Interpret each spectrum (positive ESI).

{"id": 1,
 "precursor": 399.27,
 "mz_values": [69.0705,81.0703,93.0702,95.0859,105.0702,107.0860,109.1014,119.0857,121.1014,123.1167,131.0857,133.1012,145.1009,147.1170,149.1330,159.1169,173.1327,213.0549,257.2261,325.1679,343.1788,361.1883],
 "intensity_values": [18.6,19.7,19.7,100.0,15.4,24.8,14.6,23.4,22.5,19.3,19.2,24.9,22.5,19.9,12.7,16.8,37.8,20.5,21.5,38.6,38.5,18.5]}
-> Small ions: 173.1327 C13H17+, 159.1169 C12H15+, 149.1330 C11H17+, 131.0857 C10H11+, 119.0857 C9H11+, 109.1014 C8H13+, 107.0860 C8H11+, 105.0702 C8H9+, 95.0859 C7H11+, 93.0702 C7H9+, 81.0703 C6H9+, 69.0705 C5H9+. No formula scored well. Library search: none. Retention time: 4.8 min.

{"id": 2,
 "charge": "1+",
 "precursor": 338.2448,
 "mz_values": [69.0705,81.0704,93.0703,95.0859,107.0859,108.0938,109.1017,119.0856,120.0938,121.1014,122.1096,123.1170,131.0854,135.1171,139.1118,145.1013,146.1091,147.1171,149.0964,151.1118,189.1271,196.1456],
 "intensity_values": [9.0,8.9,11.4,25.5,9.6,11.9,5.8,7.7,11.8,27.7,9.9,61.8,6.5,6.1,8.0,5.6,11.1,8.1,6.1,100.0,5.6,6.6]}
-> Small ions: 149.0964 C10H13O+, 131.0854 C10H11+, 119.0856 C9H11+, 109.1017 C8H13+, 107.0859 C8H11+, 95.0859 C7H11+, 93.0703 C7H9+, 81.0704 C6H9+, 69.0705 C5H9+. No formula scored well. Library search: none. Retention time: 4.8 min.

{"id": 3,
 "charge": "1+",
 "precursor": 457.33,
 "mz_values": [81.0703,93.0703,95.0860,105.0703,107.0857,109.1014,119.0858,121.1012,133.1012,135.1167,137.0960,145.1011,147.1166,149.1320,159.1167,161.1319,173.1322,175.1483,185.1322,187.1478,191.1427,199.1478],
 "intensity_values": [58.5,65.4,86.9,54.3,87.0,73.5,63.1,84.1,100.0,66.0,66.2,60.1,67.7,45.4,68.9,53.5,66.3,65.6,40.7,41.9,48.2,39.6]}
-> Small ions: 173.1322 C13H17+, 159.1167 C12H15+, 149.1320 C11H17+, 119.0858 C9H11+, 109.1014 C8H13+, 107.0857 C8H11+, 105.0703 C8H9+, 95.0860 C7H11+, 93.0703 C7H9+, 81.0703 C6H9+. No formula scored well. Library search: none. Retention time: 4.7 min.

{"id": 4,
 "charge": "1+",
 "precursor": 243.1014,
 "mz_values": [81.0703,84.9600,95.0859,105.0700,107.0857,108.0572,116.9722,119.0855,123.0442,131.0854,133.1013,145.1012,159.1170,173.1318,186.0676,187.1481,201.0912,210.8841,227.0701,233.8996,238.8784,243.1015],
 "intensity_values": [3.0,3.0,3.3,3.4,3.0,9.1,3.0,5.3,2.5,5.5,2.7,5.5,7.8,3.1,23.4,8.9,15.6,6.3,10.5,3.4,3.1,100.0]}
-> Small ions: 131.0854 C10H11+, 123.0442 C7H7O2+, 119.0855 C9H11+, 107.0857 C8H11+, 105.0700 C8H9+, 95.0859 C7H11+, 81.0703 C6H9+. No formula scored well. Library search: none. Retention time: 4.7 min.

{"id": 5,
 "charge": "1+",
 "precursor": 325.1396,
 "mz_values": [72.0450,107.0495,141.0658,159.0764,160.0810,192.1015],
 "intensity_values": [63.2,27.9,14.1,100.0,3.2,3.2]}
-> Small ions: 159.0764 C6H11N2O3+, 141.0658 C6H9N2O2+, 107.0495 C7H7O+, 72.0450 C3H6NO+. No formula scored well. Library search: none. Retention time: 4.9 min.

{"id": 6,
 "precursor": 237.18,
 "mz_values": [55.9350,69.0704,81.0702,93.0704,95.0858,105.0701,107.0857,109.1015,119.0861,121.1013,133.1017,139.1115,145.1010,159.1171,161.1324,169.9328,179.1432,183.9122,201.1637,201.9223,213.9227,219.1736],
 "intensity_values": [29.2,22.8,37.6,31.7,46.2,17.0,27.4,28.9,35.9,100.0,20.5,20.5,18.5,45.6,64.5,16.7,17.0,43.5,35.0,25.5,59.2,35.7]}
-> No formula scored well. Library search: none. Retention time: 4.8 min.

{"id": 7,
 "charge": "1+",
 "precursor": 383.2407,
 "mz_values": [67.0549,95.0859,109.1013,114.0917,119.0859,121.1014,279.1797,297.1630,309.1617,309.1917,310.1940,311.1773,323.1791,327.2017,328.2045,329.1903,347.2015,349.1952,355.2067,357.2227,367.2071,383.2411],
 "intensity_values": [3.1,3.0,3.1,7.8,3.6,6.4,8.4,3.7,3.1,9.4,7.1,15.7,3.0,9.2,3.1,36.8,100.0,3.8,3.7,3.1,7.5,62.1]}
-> Small ions: 114.0917 C6H12NO+. No formula scored well. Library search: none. Retention time: 4.9 min.

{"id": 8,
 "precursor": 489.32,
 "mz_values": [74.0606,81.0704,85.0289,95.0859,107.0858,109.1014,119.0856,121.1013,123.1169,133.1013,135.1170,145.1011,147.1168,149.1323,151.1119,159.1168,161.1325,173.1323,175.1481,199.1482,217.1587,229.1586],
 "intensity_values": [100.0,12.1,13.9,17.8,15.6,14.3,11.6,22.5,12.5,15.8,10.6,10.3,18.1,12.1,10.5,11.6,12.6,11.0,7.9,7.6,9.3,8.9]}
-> Small ions: 173.1323 C13H17+, 161.1325 C12H17+, 159.1168 C12H15+, 149.1323 C11H17+, 119.0856 C9H11+, 109.1014 C8H13+, 107.0858 C8H11+, 95.0859 C7H11+, 85.0289 C4H5O2+, 81.0704 C6H9+, 74.0606 C3H8NO+. No formula scored well. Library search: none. Retention time: 4.8 min.

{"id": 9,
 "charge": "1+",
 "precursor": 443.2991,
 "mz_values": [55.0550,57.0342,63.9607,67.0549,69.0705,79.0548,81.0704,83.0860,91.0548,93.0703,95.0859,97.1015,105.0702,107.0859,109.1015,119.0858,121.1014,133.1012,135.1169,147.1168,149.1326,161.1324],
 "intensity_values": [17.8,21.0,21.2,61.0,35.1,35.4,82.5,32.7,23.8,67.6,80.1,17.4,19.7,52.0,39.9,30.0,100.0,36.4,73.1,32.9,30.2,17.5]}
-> Small ions: 161.1324 C12H17+, 149.1326 C11H17+, 119.0858 C9H11+, 109.1015 C8H13+, 107.0859 C8H11+, 105.0702 C8H9+, 97.1015 C7H13+, 95.0859 C7H11+, 93.0703 C7H9+, 91.0548 C7H7+, 83.0860 C6H11+, 81.0704 C6H9+, 79.0548 C6H7+, 69.0705 C5H9+, 67.0549 C5H7+, 57.0342 C3H5O+, 55.0550 C4H7+. No formula scored well. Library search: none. Retention time: 4.9 min.

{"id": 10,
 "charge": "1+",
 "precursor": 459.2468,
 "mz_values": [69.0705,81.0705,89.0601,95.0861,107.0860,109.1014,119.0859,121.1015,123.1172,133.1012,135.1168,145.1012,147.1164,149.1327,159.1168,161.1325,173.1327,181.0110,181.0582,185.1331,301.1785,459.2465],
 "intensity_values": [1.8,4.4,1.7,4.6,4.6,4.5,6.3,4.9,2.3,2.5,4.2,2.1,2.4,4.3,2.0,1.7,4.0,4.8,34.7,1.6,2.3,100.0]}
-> Small ions: 173.1327 C13H17+, 159.1168 C12H15+, 149.1327 C11H17+, 119.0859 C9H11+, 109.1014 C8H13+, 107.0860 C8H11+, 95.0861 C7H11+, 81.0705 C6H9+, 69.0705 C5H9+. No formula scored well. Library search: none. Retention time: 4.9 min.

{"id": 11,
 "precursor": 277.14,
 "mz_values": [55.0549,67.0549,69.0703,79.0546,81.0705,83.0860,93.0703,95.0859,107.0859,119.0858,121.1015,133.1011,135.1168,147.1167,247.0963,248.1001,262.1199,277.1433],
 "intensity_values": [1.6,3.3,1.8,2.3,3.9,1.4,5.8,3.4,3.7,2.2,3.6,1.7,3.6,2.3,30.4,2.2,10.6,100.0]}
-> Small ions: 119.0858 C9H11+, 107.0859 C8H11+, 95.0859 C7H11+, 93.0703 C7H9+, 81.0705 C6H9+, 79.0546 C6H7+, 69.0703 C5H9+, 67.0549 C5H7+, 55.0549 C4H7+. No formula scored well. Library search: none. Retention time: 4.9 min.

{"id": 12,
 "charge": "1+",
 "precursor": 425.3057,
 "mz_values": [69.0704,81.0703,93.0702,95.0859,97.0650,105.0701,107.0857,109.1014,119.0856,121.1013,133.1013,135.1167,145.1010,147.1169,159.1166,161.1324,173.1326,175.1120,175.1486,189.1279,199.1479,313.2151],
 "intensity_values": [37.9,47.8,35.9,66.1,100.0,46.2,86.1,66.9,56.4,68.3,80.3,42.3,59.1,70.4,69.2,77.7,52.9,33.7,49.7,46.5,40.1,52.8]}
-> Small ions: 173.1326 C13H17+, 161.1324 C12H17+, 159.1166 C12H15+, 119.0856 C9H11+, 109.1014 C8H13+, 107.0857 C8H11+, 105.0701 C8H9+, 97.0650 C6H9O+, 95.0859 C7H11+, 93.0702 C7H9+, 81.0703 C6H9+, 69.0704 C5H9+. No formula scored well. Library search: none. Retention time: 4.9 min.

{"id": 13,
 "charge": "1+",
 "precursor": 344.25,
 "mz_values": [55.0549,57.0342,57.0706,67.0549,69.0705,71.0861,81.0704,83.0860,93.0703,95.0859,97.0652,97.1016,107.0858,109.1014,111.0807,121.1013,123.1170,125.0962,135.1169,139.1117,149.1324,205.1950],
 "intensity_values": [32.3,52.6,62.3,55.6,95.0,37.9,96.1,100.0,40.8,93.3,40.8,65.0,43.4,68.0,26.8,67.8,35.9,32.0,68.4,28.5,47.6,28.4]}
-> Best ion formula, uncertain: C19H35O5+. What was isolated is the M+1 isotope of that ion. Retention time: 4.8 min.

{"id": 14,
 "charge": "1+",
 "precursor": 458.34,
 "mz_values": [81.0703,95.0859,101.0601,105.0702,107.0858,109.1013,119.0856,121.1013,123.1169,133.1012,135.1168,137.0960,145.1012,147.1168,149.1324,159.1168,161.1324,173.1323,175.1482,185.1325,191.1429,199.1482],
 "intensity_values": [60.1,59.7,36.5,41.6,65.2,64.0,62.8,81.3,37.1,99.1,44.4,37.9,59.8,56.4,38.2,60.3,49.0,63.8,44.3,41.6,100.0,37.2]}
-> Small ions: 173.1323 C13H17+, 161.1324 C12H17+, 159.1168 C12H15+, 149.1324 C11H17+, 119.0856 C9H11+, 109.1013 C8H13+, 107.0858 C8H11+, 105.0702 C8H9+, 101.0601 C5H9O2+, 95.0859 C7H11+, 81.0703 C6H9+. No formula scored well. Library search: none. Retention time: 4.8 min.

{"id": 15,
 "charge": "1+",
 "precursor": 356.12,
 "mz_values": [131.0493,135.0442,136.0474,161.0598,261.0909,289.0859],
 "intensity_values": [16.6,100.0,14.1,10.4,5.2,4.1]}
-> No formula scored well. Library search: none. Retention time: 4.7 min.

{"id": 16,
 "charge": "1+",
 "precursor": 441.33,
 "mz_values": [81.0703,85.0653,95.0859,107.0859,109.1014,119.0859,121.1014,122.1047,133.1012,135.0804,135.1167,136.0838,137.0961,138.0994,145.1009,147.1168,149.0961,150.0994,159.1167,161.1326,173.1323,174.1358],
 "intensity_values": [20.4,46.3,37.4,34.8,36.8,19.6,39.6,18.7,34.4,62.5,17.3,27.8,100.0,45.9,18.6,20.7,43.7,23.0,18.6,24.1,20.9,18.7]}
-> Small ions: 173.1323 C13H17+, 161.1326 C12H17+, 159.1167 C12H15+, 119.0859 C9H11+, 109.1014 C8H13+, 107.0859 C8H11+, 95.0859 C7H11+, 85.0653 C5H9O+, 81.0703 C6H9+. No formula scored well. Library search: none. Retention time: 4.7 min.

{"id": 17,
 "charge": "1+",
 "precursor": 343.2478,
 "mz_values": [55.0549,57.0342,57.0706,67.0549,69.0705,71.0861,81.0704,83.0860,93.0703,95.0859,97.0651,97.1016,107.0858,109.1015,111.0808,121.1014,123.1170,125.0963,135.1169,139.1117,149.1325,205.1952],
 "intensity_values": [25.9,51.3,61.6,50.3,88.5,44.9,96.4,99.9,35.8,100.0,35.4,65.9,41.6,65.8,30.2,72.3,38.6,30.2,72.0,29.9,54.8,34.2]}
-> Small ions: 149.1325 C11H17+, 125.0963 C8H13O+, 111.0808 C7H11O+, 109.1015 C8H13+, 107.0858 C8H11+, 97.1016 C7H13+, 97.0651 C6H9O+, 95.0859 C7H11+, 93.0703 C7H9+, 83.0860 C6H11+, 81.0704 C6H9+, 71.0861 C5H11+, 69.0705 C5H9+, 67.0549 C5H7+, 57.0706 C4H9+, 57.0342 C3H5O+, 55.0549 C4H7+. No formula scored well. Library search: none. Retention time: 4.8 min.

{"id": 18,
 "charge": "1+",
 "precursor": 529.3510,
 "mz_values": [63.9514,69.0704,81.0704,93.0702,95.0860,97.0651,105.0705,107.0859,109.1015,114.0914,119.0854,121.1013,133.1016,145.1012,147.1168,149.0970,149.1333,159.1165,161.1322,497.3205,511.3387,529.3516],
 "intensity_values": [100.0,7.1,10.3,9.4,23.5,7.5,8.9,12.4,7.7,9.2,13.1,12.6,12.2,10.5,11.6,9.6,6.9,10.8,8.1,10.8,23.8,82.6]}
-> Small ions: 161.1322 C12H17+, 159.1165 C12H15+, 149.1333 C11H17+, 149.0970 C10H13O+, 119.0854 C9H11+, 109.1015 C8H13+, 107.0859 C8H11+, 105.0705 C8H9+, 97.0651 C6H9O+, 95.0860 C7H11+, 93.0702 C7H9+, 81.0704 C6H9+, 69.0704 C5H9+. No formula scored well. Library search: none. Retention time: 4.8 min.

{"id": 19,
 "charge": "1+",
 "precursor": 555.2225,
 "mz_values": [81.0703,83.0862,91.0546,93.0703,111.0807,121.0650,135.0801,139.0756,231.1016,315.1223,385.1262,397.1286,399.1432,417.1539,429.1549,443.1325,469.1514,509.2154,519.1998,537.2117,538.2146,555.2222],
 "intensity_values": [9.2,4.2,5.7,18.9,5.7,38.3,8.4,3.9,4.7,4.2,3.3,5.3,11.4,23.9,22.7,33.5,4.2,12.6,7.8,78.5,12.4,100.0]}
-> Small ions: 121.0650 C8H9O+, 111.0807 C7H11O+, 93.0703 C7H9+, 91.0546 C7H7+, 83.0862 C6H11+, 81.0703 C6H9+. No formula scored well. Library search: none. Retention time: 4.9 min.

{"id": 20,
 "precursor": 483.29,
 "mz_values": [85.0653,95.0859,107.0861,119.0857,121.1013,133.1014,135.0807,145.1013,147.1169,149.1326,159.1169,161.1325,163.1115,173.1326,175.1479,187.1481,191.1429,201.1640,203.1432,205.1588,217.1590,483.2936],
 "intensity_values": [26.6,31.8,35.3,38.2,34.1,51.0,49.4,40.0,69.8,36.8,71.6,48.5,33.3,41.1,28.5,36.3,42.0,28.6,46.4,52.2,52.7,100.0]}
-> Small ions: 173.1326 C13H17+, 161.1325 C12H17+, 159.1169 C12H15+, 149.1326 C11H17+, 135.0807 C9H11O+, 119.0857 C9H11+, 107.0861 C8H11+, 95.0859 C7H11+, 85.0653 C5H9O+. No formula scored well. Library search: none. Retention time: 4.9 min.

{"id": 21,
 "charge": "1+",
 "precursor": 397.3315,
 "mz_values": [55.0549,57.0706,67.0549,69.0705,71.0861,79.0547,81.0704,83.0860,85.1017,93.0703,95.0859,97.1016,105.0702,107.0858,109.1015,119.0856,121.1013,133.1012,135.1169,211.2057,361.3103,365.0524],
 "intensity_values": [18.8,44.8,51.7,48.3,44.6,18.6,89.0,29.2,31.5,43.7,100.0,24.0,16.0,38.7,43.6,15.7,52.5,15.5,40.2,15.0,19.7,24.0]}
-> Small ions: 119.0856 C9H11+, 109.1015 C8H13+, 107.0858 C8H11+, 105.0702 C8H9+, 97.1016 C7H13+, 95.0859 C7H11+, 93.0703 C7H9+, 85.1017 C6H13+, 83.0860 C6H11+, 81.0704 C6H9+, 79.0547 C6H7+, 71.0861 C5H11+, 69.0705 C5H9+, 67.0549 C5H7+, 57.0706 C4H9+, 55.0549 C4H7+. No formula scored well. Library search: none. Retention time: 4.9 min.

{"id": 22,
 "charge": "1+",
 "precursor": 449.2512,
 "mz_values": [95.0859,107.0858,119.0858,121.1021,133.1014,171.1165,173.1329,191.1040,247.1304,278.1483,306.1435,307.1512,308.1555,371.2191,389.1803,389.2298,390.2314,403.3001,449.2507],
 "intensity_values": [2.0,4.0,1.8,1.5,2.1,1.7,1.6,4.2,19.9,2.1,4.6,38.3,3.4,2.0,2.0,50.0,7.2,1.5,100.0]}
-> Small ions: 107.0858 C8H11+. No formula scored well. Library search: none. Retention time: 4.9 min.

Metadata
Sample origin: Euphorbiaceae
Instrument: Q-Exactive Plus
Preparation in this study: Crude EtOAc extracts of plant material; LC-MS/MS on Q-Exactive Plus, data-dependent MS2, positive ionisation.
Method: Q-Exactive Plus, ddMS2, positive mode
Extract: ethyl acetate
Material: plant crude extract
Setting: New Caledonia
Dataset: New Caledonian Euphorbiaceae part2
Repository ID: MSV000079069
